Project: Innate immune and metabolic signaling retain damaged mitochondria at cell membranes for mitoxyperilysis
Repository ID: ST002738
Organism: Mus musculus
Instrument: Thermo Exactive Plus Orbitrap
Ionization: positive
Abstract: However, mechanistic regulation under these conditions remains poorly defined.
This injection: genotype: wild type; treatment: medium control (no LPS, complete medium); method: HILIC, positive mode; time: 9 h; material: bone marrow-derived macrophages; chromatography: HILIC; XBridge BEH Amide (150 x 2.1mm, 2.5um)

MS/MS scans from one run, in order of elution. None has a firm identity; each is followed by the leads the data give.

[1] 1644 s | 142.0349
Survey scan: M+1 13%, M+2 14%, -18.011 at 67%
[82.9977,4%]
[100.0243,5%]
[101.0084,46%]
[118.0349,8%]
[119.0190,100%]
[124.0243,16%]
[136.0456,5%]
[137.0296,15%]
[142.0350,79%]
Probably not a sample metabolite as such: magnesium adduct ion, MgC4H8NO3+.

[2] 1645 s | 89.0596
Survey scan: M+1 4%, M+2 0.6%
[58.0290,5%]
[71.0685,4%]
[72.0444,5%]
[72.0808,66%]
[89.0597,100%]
Best ion formula, uncertain: C4H9O2+. Another ion of the same compound would help confirm this.

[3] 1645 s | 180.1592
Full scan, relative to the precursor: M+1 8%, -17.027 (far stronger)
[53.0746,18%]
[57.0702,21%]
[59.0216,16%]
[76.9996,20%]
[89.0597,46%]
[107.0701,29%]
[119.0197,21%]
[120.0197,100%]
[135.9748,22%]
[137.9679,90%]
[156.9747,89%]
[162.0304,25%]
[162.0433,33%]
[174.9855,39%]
Reads as inorganic or metal-containing ion. This scan alone may not settle the call.

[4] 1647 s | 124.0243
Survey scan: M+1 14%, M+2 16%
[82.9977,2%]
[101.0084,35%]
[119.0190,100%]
Probably not a sample metabolite as such: magnesium adduct ion, MgC4H6NO2+.

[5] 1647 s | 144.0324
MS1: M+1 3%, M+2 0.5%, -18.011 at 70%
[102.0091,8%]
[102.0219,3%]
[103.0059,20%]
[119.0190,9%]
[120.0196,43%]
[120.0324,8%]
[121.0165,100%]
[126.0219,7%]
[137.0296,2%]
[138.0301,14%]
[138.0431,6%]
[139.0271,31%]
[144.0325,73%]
Probably not a sample metabolite as such: calcium adduct ion, CaC4H10NO2+.

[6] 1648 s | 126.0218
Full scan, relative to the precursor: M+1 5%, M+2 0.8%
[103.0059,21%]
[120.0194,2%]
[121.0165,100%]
Probably not a sample metabolite as such: calcium adduct ion, CaC4H8NO+.

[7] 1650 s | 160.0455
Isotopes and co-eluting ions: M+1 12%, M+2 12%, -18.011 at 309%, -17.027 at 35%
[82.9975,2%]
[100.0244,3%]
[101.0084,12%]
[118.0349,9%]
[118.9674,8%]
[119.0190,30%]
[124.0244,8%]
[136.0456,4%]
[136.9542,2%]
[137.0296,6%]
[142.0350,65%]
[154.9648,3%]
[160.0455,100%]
Probably not a sample metabolite as such: magnesium adduct ion, MgC4H10NO4+.

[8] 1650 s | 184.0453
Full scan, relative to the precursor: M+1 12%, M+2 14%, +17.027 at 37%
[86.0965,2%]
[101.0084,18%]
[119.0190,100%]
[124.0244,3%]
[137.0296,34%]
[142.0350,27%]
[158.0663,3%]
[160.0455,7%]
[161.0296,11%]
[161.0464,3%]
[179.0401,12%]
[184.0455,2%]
Probably not a sample metabolite as such: magnesium adduct ion, MgC6H10NO4+.

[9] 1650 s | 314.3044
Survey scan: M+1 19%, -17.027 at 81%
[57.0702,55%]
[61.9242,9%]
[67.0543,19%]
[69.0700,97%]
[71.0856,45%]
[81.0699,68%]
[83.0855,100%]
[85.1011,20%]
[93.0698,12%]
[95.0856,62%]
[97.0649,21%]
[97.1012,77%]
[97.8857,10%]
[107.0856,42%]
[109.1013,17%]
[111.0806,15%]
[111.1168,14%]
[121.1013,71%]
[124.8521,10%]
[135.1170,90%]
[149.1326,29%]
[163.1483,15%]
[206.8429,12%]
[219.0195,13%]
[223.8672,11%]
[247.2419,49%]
Ion C19H40NO2+, likely [M+NH4]+ of C19H36O2; structure open. Class: Fatty Acyls.
Peak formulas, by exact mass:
247.2419 C18H31+ (loss of CH9NO2)
163.1483 C12H19+
149.1326 C11H17+
135.1170 C10H15+
121.1013 C9H13+
111.1168 C8H15+
111.0806 C7H11O+
109.1013 C8H13+
107.0856 C8H11+
97.1012 C7H13+
97.0649 C6H9O+
95.0856 C7H11+
93.0698 C7H9+
85.1011 C6H13+
83.0855 C6H11+
81.0699 C6H9+
71.0856 C5H11+
69.0700 C5H9+
67.0543 C5H7+
57.0702 C4H9+

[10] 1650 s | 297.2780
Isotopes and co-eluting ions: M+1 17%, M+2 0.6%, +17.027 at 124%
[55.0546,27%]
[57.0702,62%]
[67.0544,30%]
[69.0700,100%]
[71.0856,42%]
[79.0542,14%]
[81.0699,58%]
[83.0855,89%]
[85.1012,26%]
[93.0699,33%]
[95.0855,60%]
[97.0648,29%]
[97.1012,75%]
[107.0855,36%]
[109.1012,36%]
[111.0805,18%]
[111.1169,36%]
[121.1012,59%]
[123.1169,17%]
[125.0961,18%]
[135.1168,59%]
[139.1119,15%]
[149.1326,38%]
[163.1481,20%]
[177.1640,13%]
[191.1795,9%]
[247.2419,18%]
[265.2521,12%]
Tentatively the lipid FA 18:1 methyl ester (C19H36O2, [M+H]+).
Peak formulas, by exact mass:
265.2521 C18H33O+ (loss of CH4O)
247.2419 C18H31+ (loss of CH6O2)
163.1481 C12H19+
149.1326 C11H17+
139.1119 C9H15O+
135.1168 C10H15+
125.0961 C8H13O+
123.1169 C9H15+
121.1012 C9H13+
111.1169 C8H15+
111.0805 C7H11O+
109.1012 C8H13+
107.0855 C8H11+
97.1012 C7H13+
97.0648 C6H9O+
95.0855 C7H11+
93.0699 C7H9+
85.1012 C6H13+
83.0855 C6H11+
81.0699 C6H9+
79.0542 C6H7+
71.0856 C5H11+
69.0700 C5H9+
67.0544 C5H7+
57.0702 C4H9+
55.0546 C4H7+

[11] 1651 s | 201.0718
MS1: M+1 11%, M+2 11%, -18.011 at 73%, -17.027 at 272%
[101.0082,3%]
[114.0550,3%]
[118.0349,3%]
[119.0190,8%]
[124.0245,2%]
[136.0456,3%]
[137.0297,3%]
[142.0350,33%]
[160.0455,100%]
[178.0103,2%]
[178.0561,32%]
Probably not a sample metabolite as such: magnesium adduct ion, MgC6H13N2O4+.

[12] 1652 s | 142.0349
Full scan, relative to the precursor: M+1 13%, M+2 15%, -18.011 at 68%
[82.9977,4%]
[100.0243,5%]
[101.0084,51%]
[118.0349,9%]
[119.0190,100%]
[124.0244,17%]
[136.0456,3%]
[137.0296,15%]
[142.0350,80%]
Probably not a sample metabolite as such: magnesium adduct ion, MgC4H8NO3+.

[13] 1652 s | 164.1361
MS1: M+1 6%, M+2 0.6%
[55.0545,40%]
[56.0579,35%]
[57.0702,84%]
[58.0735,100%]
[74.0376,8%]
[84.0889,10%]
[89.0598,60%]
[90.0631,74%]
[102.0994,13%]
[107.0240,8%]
No formula scored well. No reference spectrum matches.

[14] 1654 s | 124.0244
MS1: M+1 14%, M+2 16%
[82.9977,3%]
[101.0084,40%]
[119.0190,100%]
Probably not a sample metabolite as such: magnesium adduct ion, MgC4H6NO2+.

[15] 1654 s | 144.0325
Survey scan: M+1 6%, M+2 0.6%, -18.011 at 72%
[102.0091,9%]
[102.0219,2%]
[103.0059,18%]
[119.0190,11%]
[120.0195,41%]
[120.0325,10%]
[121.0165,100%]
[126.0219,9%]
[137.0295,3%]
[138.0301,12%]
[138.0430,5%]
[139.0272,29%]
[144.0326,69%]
Probably not a sample metabolite as such: calcium adduct ion, CaC4H10NO2+.

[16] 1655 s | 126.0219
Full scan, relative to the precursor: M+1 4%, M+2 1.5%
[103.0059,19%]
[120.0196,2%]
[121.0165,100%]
Probably not a sample metabolite as such: calcium adduct ion, CaC4H8NO+.

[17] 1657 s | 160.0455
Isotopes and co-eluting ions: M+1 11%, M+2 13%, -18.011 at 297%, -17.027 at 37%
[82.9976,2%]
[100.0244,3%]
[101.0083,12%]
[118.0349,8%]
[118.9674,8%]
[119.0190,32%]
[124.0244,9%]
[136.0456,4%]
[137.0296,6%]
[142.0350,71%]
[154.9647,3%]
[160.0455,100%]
Probably not a sample metabolite as such: magnesium adduct ion, MgC4H10NO4+.

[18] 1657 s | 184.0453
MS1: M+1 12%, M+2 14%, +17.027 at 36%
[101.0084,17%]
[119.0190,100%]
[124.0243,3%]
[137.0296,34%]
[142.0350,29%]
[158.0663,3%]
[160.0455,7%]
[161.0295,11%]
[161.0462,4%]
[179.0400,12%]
Probably not a sample metabolite as such: magnesium adduct ion, MgC6H10NO4+.

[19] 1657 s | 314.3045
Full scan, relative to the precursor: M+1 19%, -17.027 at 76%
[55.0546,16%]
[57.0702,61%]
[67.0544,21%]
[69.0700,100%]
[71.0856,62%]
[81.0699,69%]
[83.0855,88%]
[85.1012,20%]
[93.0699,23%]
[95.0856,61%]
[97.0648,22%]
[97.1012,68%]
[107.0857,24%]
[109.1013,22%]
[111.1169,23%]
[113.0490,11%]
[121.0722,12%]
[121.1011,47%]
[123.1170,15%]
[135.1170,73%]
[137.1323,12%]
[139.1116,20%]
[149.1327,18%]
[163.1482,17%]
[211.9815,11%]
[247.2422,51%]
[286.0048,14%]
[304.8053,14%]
Ion C19H40NO2+, likely [M+NH4]+ of C19H36O2; structure open.
Peak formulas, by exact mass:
247.2422 C18H31+ (loss of CH9NO2)
163.1482 C12H19+
149.1327 C11H17+
139.1116 C9H15O+
137.1323 C10H17+
135.1170 C10H15+
123.1170 C9H15+
121.1011 C9H13+
111.1169 C8H15+
109.1013 C8H13+
107.0857 C8H11+
97.1012 C7H13+
97.0648 C6H9O+
95.0856 C7H11+
93.0699 C7H9+
85.1012 C6H13+
83.0855 C6H11+
81.0699 C6H9+
71.0856 C5H11+
69.0700 C5H9+
67.0544 C5H7+
57.0702 C4H9+
55.0546 C4H7+
